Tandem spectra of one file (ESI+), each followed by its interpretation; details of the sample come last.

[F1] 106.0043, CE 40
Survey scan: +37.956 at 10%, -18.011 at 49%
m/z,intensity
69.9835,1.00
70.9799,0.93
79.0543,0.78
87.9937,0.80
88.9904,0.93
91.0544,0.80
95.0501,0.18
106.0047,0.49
Losses from the precursor: H2O to 87.9937, 2 H2O to 69.9835. Observed at 0.4 min.

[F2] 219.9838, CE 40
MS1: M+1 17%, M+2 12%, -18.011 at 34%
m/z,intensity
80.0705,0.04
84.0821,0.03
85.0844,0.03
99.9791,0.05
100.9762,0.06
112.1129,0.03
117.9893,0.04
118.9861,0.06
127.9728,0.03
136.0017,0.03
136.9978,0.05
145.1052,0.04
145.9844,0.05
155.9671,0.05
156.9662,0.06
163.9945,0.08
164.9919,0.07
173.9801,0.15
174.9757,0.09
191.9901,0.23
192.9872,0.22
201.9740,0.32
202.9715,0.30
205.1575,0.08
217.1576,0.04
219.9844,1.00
Reads as inorganic or metal-containing ion. Confidence 0.80. Observed at 0.4 min.

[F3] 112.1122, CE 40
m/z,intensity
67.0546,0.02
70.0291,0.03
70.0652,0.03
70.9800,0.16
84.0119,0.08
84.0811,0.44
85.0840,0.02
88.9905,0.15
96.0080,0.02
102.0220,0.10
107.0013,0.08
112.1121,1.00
Composition C7H14N+; not identified further. This scan alone may not settle the call. The spectrum may be mixed. Observed at 0.4 min.

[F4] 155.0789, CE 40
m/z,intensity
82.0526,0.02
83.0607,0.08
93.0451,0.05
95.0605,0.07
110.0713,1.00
Ion formula probably C5H12N2NaO2+. Possibly formed in the source. The spectrum may be mixed. Observed at 0.4 min.

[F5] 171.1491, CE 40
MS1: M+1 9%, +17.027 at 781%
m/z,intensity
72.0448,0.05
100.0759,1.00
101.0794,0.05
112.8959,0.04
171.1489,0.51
Likely formula C9H18N2O ([M+H]+, ion C9H19N2O+). Confidence 0.72. Observed at 0.4 min.
Peaks: 171.1489: C9H19N2O+ precursor | 100.0759: C5H10NO+ (loss of C4H9N) | 72.0448: C3H6NO+ (loss of C6H13N)
Ranked candidates for C9H18N2O [M+H]+: N-(3-pyrrolidin-1-ylpropyl)acetamide, CC(=O)NCCCN1CCCC1 (in silico) 0.11 | not listed 0.89

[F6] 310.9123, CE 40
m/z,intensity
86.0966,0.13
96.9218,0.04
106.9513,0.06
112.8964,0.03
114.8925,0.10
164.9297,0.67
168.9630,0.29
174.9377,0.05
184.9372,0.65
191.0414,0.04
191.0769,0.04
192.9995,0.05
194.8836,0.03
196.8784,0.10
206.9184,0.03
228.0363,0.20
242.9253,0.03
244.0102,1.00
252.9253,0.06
Reads as inorganic or metal-containing ion. Confidence 0.80. Observed at 0.4 min.

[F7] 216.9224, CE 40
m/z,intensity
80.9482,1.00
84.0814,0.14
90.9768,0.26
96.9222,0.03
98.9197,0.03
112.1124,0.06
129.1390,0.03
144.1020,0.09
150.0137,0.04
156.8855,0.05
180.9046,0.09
Reads as salt cluster ion (C2O2ClF3Na3+). Confidence 0.97. Observed at 0.5 min.

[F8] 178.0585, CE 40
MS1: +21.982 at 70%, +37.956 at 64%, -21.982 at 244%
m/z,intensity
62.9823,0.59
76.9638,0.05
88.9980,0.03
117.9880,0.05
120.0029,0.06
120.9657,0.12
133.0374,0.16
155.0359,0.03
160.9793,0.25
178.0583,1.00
Composition C6H9N3NaO2+; not identified further. Observed at 0.5 min.

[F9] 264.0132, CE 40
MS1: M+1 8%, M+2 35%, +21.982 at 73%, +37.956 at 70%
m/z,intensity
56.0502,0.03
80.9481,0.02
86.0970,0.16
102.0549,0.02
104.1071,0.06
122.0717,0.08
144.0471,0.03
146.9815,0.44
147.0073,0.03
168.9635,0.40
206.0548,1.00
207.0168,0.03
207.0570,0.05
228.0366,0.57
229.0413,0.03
Losses from the precursor: HCl to 228.0366. Observed at 0.5 min.

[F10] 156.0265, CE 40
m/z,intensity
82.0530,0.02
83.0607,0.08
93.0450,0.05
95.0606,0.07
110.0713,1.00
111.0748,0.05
Ion formula probably C4H7NNaO4+. Much of the strong signal is not assigned to this ion. The spectrum may be mixed. Observed at 0.5 min.

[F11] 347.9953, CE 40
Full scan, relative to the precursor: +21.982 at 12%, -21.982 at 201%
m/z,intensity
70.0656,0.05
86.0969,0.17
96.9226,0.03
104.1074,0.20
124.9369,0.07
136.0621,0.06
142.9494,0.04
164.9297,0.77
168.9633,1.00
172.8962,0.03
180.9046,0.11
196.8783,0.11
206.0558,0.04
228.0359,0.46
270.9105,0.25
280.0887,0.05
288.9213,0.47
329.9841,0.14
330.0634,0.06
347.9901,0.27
Reads as inorganic or metal-containing ion. Confidence 0.65. Observed at 0.5 min.

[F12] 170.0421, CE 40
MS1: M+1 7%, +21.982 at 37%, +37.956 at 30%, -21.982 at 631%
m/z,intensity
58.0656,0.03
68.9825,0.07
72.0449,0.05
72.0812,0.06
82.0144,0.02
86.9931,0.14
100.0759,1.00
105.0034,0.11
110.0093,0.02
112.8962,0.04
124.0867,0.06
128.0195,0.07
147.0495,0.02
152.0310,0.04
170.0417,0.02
Ion formula probably C5H9NNaO4+. Much of the strong signal is not assigned to this ion. Observed at 0.5 min.

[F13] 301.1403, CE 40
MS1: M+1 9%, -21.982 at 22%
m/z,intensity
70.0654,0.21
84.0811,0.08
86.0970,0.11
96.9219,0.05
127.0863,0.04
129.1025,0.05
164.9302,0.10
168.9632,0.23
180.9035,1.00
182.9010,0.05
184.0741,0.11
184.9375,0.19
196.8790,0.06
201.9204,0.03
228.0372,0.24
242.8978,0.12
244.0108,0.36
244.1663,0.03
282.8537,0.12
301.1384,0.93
By mass alone: 129.1025 C6H13N2O+, 86.0970 C5H12N+, 84.0811 C5H10N+, 70.0654 C4H8N+. Commonly read as 70.0654 (proline immonium), though other structures fit. Observed at 0.5 min.

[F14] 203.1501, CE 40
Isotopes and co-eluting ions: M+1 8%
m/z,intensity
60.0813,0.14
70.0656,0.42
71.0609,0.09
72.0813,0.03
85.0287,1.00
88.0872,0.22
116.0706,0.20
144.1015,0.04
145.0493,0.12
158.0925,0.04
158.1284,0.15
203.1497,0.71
Likely formula C8H18N4O2 ([M+H]+, ion C8H19N4O2+). Likely class: Carboxylic acids and derivatives. Confidence 0.80. Observed at 0.5 min.
Peaks: 203.1497: C8H19N4O2+ precursor | 158.1284: C7H16N3O+ (loss of CH3NO) | 116.0706: C5H10NO2+ (loss of C3H9N3) | 88.0872: C3H10N3+ | 85.0287: C4H5O2+ | 71.0609: C3H7N2+ | 70.0656: C4H8N+ | 60.0813: C3H10N+
Ranked candidates for C8H18N4O2 [M+H]+: Symmetric dimethylarginine, CN=C(NC)NCCCC(N)C(=O)O 0.21 | not listed 0.79

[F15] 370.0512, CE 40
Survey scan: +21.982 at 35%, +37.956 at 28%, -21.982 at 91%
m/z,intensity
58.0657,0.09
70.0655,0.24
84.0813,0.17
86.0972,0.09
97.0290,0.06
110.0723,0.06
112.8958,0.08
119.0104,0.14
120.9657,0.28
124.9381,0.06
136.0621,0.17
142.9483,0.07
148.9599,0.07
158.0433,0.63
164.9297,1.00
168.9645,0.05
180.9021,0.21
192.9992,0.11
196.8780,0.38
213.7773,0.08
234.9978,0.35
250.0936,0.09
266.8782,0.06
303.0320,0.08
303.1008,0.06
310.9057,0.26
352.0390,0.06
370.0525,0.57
Composition C10H14N5NaO7P+; not identified further. Another ion of the same compound would help confirm this. Observed at 0.5 min.

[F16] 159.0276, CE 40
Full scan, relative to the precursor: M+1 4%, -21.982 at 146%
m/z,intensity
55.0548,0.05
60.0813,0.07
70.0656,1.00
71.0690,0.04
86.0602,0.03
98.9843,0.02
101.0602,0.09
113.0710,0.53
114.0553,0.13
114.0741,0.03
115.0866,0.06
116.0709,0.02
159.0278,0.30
Composition C5H4N4NaO+; not identified further. Possibly formed in the source. Much of the strong signal is not assigned to this ion. Observed at 0.5 min.

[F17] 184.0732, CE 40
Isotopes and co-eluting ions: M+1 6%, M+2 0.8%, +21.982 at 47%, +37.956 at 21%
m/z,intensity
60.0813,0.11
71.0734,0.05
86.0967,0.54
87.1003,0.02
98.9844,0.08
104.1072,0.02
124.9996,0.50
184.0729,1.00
Likely formula C7H15NO2 ([M+K]+, ion C7H15KNO2+). Another ion of the same compound would help confirm this. Confidence 0.77. Observed at 0.6 min.
Peaks: 184.0729: C7H15KNO2+ precursor | 124.9996: C4H6KO2+ (loss of C3H9N) | 104.1072: C5H14NO+ (loss of C2HKO) | 98.9844: C2H4KO2+ (loss of C5H11N) | 86.0967: C5H12N+ (loss of C2H3KO2) | 60.0813: C3H10N+

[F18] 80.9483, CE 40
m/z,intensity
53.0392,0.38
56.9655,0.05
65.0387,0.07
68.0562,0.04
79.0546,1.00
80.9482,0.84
Unassigned. Observed at 0.6 min.

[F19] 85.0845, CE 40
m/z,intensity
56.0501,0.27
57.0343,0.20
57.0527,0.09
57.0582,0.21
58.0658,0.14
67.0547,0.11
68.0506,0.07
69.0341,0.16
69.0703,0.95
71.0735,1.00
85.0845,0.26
Unknown. Observed at 0.6 min.

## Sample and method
Organism: Homo sapiens
MS platform: Thermo Q Exactive HF-X Orbitrap
Method: positive ion mode
Genotype: non-targeting control shRNA
Material: gastric cancer cells
Strain: SNU-668 Erastin-resistant
Run details: sample source: NC6; chromatography: Reversed phase; ACQUITY UPLC HSS T3 (100 x 2.1 mm, 1.8 µm)
Title: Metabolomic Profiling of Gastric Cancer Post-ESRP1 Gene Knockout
